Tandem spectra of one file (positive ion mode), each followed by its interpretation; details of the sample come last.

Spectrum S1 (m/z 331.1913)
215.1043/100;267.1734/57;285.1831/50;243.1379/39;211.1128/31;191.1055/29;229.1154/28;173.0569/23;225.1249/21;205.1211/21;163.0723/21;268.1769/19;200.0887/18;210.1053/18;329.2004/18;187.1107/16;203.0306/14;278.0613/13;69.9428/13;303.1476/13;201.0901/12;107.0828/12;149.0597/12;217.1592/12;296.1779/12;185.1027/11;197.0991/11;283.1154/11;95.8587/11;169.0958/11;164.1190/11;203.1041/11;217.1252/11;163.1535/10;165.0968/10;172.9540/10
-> [M+H]+ of C20H26O4; a weak lead is Carnosol, CC(C)c1cc2c(c(O)c1O)C13CCCC(C)(C)C1CC2OC3=O or something close to it. Estimated probability 0.56. tR 8.6 min.
Possible structures for C20H26O4 [M+H]+ (probability): Carnosol, CC(C)c1cc2c(c(O)c1O)C13CCCC(C)(C)C1CC2OC3=O: 35%; CC(C)c1cc(O)c2c(c1O)C1CC3C(C)(C)CCCC23C(=O)O1: 11%; other: 54%
Peak assignments: 149.0597 C9H9O2+ loss of C11H18O2; 187.1107 C13H15O+ loss of C7H12O3; 191.1055 C12H15O2+ loss of C8H12O2; 201.0901 C13H13O2+ loss of C7H14O2; 205.1211 C13H17O2+ loss of C7H10O2; 211.1128 C15H15O+ loss of C5H12O3; 215.1043 C14H15O2+ loss of C6H12O2; 217.1592 C15H21O+ loss of C5H6O3; 225.1249 C16H17O+ loss of C4H10O3; 243.1379 C16H19O2+ loss of C4H8O2; 267.1734 C19H23O+ loss of CH2O2 + H2O; 285.1831 C19H25O2+ loss of CH2O2

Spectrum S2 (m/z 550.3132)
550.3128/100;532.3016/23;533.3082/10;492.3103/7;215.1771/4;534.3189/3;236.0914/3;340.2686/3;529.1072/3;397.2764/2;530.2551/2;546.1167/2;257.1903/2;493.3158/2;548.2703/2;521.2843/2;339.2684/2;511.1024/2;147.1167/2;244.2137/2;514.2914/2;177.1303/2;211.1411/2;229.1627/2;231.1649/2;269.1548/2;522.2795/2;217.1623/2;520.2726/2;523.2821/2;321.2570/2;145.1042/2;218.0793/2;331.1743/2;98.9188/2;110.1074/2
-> Ion formula probably C31H45NNaO6+. Estimated probability 0.57. tR 8.8 min.
Peak assignments: 147.1167 C11H15+; 269.1548 C18H21O2+; 397.2764 C26H37O3+ loss of C5H8NNaO3; 520.2726 C29H39NNaO6+ loss of C2H6; 521.2843 C30H42NaO6+ loss of CH3N; 522.2795 C29H41NNaO6+ loss of C2H4; 532.3016 C31H43NNaO5+ loss of H2O; 550.3128 precursor

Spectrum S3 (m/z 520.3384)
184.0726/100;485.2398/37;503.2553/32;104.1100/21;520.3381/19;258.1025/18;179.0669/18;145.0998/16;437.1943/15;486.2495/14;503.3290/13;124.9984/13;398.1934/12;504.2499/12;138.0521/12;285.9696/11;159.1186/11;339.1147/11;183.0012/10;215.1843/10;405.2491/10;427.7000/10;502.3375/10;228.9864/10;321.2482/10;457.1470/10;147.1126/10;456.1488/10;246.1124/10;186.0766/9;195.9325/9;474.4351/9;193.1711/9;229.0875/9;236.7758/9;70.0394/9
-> Ion formula probably C26H51NO7P+. tR 8.9 min.

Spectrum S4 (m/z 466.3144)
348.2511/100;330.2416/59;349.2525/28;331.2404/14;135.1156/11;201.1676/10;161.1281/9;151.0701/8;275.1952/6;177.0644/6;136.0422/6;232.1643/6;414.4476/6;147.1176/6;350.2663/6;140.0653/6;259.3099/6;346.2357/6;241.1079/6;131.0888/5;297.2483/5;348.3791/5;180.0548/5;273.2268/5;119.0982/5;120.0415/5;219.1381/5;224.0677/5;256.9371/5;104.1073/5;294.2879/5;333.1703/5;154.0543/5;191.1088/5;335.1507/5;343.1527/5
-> Ion formula probably C26H44NO6+. A better scan would help confirm this. Estimated probability 0.78. tR 8.9 min.
Peak assignments: 104.1073 C5H14NO+; 135.1156 C10H15+; 147.1176 C11H15+; 191.1088 C12H15O2+; 219.1381 C14H19O2+; 241.1079 C12H17O5+; 330.2416 C21H32NO2+ loss of C5H12O4; 331.2404 C25H31+ loss of CH13NO6; 346.2357 C21H32NO3+ loss of C5H12O3

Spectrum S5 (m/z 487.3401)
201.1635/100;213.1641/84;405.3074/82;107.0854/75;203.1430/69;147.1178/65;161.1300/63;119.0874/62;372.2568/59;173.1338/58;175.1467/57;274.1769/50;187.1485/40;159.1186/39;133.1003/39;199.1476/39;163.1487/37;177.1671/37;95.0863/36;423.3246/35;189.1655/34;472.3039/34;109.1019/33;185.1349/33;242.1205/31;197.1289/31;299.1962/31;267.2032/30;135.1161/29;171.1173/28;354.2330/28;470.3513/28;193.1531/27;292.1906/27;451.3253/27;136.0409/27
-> Likely formula C30H46O5 ([M+H]+, ion C30H47O5+). Estimated probability 0.85. tR 8.9 min.
Possible structures for C30H46O5 [M+H]+ (probability): Quillaic acid, CC1(C)CCC2(C(=O)O)C(O)CC3(C)C(=CCC4C5(C)CCC(O)C(C)(C=O)C5CCC43C)C2C1: 31%; 1-oxo-3beta,23-dihydroxyolean-12-en-28-oic acid, CC1(C)CCC2(C(=O)O)CCC3(C)C(=CCC4C5(C)C(=O)CC(O)C(C)(CO)C5CCC43C)C2C1: 6%; CC1(C)CCC23CCC4(C)C5(C)CCC6C(C)(C)C(O)C(O)CC6(C)C5CC(=O)C4(OC2=O)C3C1: 3%; other: 60%
Peak assignments: 95.0863 C7H11+; 107.0854 C8H11+; 109.1019 C8H13+; 119.0874 C9H11+; 133.1003 C10H13+; 135.1161 C10H15+; 147.1178 C11H15+; 159.1186 C12H15+; 163.1487 C12H19+; 171.1173 C13H15+; 173.1338 C13H17+; 175.1467 C13H19+; 187.1485 C14H19+; 189.1655 C14H21+; 199.1476 C15H19+; 201.1635 C15H21+; 203.1430 C14H19O+; 213.1641 C16H21+; 423.3246 C29H43O2+ loss of CH2O2 + H2O; 451.3253 C30H43O3+ loss of 2 H2O

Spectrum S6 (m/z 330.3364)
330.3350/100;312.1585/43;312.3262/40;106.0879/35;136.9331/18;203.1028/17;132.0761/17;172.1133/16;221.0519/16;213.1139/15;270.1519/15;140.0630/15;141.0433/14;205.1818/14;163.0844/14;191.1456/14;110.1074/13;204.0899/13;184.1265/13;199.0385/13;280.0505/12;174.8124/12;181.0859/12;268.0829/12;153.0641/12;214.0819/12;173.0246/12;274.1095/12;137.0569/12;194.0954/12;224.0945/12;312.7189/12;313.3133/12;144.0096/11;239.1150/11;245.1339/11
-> Ion formula probably C20H44NO2+. Some main peaks are unassigned, so the spectrum may be mixed. tR 8.9 min.

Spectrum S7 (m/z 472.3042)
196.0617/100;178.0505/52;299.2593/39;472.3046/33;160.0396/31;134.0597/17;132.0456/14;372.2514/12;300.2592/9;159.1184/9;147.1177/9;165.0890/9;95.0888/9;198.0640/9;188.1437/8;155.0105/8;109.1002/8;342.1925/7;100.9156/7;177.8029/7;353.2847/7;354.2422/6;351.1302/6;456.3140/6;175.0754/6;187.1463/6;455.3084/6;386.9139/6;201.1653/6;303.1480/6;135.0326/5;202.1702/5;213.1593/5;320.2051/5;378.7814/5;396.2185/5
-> Ion formula probably C28H42NO5+. Estimated probability 0.57. tR 9.3 min.
Peak assignments: 109.1002 C8H13+; 132.0456 C8H6NO+; 134.0597 C8H8NO+; 147.1177 C11H15+; 159.1184 C12H15+; 160.0396 C9H6NO2+; 175.0754 C11H11O2+; 178.0505 C9H8NO3+; 187.1463 C14H19+; 188.1437 C13H18N+; 196.0617 C9H10NO4+; 201.1653 C15H21+; 299.2593 C18H35O3+ loss of C10H7NO2; 353.2847 C25H37O+ loss of C3H5NO4; 354.2422 C23H32NO2+ loss of C5H10O3; 372.2514 C23H34NO3+ loss of C5H8O2; 472.3046 precursor

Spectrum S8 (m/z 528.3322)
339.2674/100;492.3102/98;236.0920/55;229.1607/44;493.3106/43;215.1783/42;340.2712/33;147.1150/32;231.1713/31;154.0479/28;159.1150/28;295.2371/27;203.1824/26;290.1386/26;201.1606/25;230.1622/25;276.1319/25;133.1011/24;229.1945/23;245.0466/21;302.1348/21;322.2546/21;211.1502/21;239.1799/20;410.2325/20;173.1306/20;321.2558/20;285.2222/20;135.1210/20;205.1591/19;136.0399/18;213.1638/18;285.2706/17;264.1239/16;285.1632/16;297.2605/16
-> Ion formula probably C28H50NO6S+. Estimated probability 0.81. tR 9.3 min.
Peak assignments: 133.1011 C10H13+; 136.0399 C7H6NO2+; 147.1150 C11H15+; 159.1150 C12H15+; 173.1306 C13H17+; 203.1824 C12H27S+; 205.1591 C14H21O+; 213.1638 C16H21+; 215.1783 C16H23+; 229.1945 C17H25+; 236.0920 C12H14NO4+; 239.1799 C18H23+; 285.1632 C22H21+; 290.1386 C16H20NO4+; 322.2546 C20H36NS+; 410.2325 C22H36NO4S+ loss of C6H14O2; 492.3102 C28H46NO4S+ loss of 2 H2O

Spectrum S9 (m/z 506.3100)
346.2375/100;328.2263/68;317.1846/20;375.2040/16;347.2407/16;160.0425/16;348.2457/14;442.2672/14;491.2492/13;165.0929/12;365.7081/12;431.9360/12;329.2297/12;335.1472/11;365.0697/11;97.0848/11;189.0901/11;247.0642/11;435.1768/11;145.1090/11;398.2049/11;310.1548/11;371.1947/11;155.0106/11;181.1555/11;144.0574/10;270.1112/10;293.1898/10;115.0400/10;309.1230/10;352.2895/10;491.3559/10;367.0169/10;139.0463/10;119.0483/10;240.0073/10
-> Ion formula probably C28H44NO7+. A better scan would help confirm this. Estimated probability 0.79. tR 9.3 min.
Peak assignments: 115.0400 C5H7O3+; 119.0483 C8H7O+; 165.0929 C10H13O2+; 189.0901 C12H13O2+; 270.1112 C16H16NO3+; 328.2263 C21H30NO2+ loss of C7H14O5; 335.1472 C18H23O6+ loss of C10H21NO; 346.2375 C21H32NO3+ loss of C7H12O4

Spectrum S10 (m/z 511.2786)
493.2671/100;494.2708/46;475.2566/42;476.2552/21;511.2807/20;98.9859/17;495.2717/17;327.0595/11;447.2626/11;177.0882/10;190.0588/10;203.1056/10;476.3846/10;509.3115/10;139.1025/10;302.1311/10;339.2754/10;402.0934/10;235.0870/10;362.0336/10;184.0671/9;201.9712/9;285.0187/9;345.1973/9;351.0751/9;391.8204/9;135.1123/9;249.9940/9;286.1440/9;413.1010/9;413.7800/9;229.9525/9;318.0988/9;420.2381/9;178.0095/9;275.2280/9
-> Likely formula C29H38N2O6 ([M+H]+, ion C29H39N2O6+). A better scan would help confirm this. Estimated probability 0.78. tR 9.5 min.
Possible structures for C29H38N2O6 [M+H]+ (probability): Maltophilin, CCC1CC2CC3C4CC=CC(=O)NCCC(O)C5NC(=O)C(=C(O)C=CC4CC(=O)C3C2C1C)C5=O: 22%; other: 78%
Peak assignments: 135.1123 C5H15N2O2+; 177.0882 C6H13N2O4+; 203.1056 C13H15O2+; 235.0870 C15H11N2O+; 286.1440 C17H20NO3+; 318.0988 C16H16NO6+ loss of C13H23N; 327.0595 C16H11N2O6+ loss of C13H28; 345.1973 C23H25N2O+ loss of C6H14O5; 420.2381 C23H34NO6+ loss of C6H5N; 447.2626 C28H35N2O3+ loss of CH2O2 + H2O; 475.2566 C29H35N2O4+ loss of 2 H2O; 493.2671 C29H37N2O5+ loss of H2O; 511.2807 precursor

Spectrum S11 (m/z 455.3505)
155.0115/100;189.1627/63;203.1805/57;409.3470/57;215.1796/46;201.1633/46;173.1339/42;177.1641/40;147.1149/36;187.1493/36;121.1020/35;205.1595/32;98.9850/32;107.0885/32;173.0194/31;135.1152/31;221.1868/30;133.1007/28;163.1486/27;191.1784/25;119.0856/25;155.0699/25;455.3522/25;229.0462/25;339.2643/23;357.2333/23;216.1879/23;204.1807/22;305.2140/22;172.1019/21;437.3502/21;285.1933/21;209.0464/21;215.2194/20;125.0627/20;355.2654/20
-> Ion formula C30H47O3+; adduct and structure open. Estimated probability 1.00. tR 9.6 min.
Possible structures (probability): Maslinic acid, CC1(C)CCC2(C(=O)O)CCC3(C)C(=CCC4C5(C)CC(O)C(O)C(C)(C)C5CCC43C)C2C1 as [M+H-H2O]+: 30%; Corosolic acid, CC1CCC2(C(=O)O)CCC3(C)C(=CCC4C5(C)CC(O)C(O)C(C)(C)C5CCC43C)C2C1C as [M+H-H2O]+: 17%; CC1(C)CCC23CCC4(C)C(CCC5C6(C)CCC(=O)C(C)(C)C6CCC54C)C2C1OC3=O as [M+H]+: 9%; oleanonic acid, CC1(C)CCC2(C(=O)O)CCC3(C)C(=CCC4C5(C)CCC(=O)C(C)(C)C5CCC43C)C2C1 as [M+H]+: 7%; Ursonic acid, CC1CCC2(C(=O)O)CCC3(C)C(=CCC4C5(C)CCC(=O)C(C)(C)C5CCC43C)C2C1C as [M+H]+: 5%; other: 32%
Peak assignments: 119.0856 C9H11+; 121.1020 C9H13+; 133.1007 C10H13+; 135.1152 C10H15+; 155.0699 C8H11O3+; 163.1486 C12H19+; 173.1339 C13H17+; 177.1641 C13H21+; 187.1493 C14H19+; 189.1627 C14H21+; 191.1784 C14H23+; 201.1633 C15H21+; 203.1805 C15H23+; 205.1595 C14H21O+; 215.1796 C16H23+; 305.2140 C19H29O3+ loss of C11H18; 355.2654 C24H35O2+ loss of C6H12O; 409.3470 C29H45O+ loss of CH2O2; 455.3522 precursor

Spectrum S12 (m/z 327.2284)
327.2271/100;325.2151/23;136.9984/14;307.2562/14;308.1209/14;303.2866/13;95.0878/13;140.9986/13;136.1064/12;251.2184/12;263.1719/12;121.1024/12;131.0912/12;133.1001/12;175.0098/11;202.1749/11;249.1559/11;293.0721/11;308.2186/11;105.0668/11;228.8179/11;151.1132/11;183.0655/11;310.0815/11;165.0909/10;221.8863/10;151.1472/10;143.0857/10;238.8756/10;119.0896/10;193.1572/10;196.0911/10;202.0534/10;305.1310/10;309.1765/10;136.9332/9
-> Ion formula probably C20H32NaO2+. A better scan would help confirm this. Some main peaks are unassigned, so the spectrum may be mixed. tR 9.8 min.

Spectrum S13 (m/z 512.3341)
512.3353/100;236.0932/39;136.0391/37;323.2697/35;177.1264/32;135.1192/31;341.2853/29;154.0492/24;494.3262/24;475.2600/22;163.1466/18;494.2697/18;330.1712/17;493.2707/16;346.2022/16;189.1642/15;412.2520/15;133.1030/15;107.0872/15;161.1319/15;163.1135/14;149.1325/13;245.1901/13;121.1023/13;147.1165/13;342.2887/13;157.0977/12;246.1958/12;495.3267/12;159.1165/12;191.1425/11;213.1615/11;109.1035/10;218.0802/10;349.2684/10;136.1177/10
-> Likely formula C31H45NO5 ([M+H]+, ion C31H46NO5+). Class: Steroids and steroid derivatives. A better scan would help confirm this. Estimated probability 0.92. tR 9.9 min.
Possible structures for C31H45NO5 [M+H]+ (probability): CC(CCC(=O)Nc1ccc(O)c(C(=O)O)c1)C1CCC2C3CCC4CC(O)CCC4(C)C3CCC12C (in silico): 18%; CC(CCC(=O)Nc1ccc(O)c(C(=O)O)c1)C1CCC2C3C(O)CC4CCCCC4(C)C3CCC12C: 4%; other: 78%
Peak assignments: 107.0872 C8H11+; 121.1023 C9H13+; 133.1030 C10H13+; 136.0391 C7H6NO2+; 147.1165 C11H15+; 149.1325 C11H17+; 154.0492 C7H8NO3+; 159.1165 C12H15+; 161.1319 C12H17+; 163.1135 C11H15O+; 163.1466 C12H19+; 177.1264 C12H17O+; 189.1642 C14H21+; 191.1425 C13H19O+; 213.1615 C16H21+; 218.0802 C12H12NO3+; 236.0932 C12H14NO4+; 245.1901 C17H25O+; 323.2697 C24H35+ loss of C7H11NO5; 330.1712 C19H24NO4+ loss of C12H22O; 341.2853 C24H37O+ loss of C7H9NO4; 346.2022 C20H28NO4+ loss of C11H18O; 412.2520 C25H34NO4+ loss of C6H12O; 494.3262 C31H44NO4+ loss of H2O; 512.3353 precursor

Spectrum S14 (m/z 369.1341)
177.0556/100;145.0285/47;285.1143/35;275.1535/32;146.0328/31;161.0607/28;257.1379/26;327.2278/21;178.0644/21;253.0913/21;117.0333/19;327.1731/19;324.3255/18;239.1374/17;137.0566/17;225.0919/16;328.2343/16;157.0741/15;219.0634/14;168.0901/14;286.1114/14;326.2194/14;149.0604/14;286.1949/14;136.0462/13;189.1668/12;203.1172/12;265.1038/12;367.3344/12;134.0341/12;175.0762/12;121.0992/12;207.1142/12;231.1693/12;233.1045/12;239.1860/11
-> Likely formula C21H20O6 ([M+H]+, ion C21H21O6+). Some main peaks are unassigned, so the spectrum may be mixed. tR 9.9 min.

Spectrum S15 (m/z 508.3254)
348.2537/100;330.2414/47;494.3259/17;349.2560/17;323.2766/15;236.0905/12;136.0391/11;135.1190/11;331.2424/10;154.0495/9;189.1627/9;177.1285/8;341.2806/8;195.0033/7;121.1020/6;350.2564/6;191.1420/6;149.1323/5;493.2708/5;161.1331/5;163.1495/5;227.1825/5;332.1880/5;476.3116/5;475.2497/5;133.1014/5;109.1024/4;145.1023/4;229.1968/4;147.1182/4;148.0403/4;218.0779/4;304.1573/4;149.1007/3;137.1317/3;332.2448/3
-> Formula candidates: C28H46NO7+ 0.61. Under C28H46NO7+: fragment formulas: 348.2537 C21H34NO3+, 341.2806 C24H37O+, 332.1880 C19H26NO4+, 330.2414 C21H32NO2+, 323.2766 C24H35+, 236.0905 C12H14NO4+, 229.1968 C17H25+, 191.1420 C13H19O+, 189.1627 C14H21+, 177.1285 C12H17O+, 163.1495 C12H19+, 161.1331 C12H17+, 154.0495 C7H8NO3+, 149.1323 C11H17+, 145.1023 C11H13+, 136.0391 C7H6NO2+, 133.1014 C10H13+, 121.1020 C9H13+, 109.1024 C8H13+. tR 10.0 min.

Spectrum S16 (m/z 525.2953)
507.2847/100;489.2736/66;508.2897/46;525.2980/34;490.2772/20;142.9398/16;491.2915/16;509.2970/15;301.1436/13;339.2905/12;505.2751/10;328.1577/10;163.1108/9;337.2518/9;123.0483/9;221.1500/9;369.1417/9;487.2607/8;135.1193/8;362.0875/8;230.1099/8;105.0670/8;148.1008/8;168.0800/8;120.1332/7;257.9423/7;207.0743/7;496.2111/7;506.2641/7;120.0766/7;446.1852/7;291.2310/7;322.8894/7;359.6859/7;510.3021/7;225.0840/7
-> Ion formula probably C30H41N2O6+. A better scan would help confirm this. Estimated probability 0.73. tR 10.1 min.
Peak assignments: 105.0670 C3H9N2O2+; 163.1108 C11H15O+; 168.0800 C12H10N+; 221.1500 C9H21N2O4+; 301.1436 C18H21O4+; 328.1577 C19H22NO4+ loss of C11H19NO2; 369.1417 C20H21N2O5+ loss of C10H20O; 489.2736 C30H37N2O4+ loss of 2 H2O; 507.2847 C30H39N2O5+ loss of H2O; 525.2980 precursor

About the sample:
Organism: Homo sapiens
Acquired on: maXis
Study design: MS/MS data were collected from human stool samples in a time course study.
Method: maXis instrument, MS/MS
Material: stool
Dataset: Human Stool Study from Human Stool
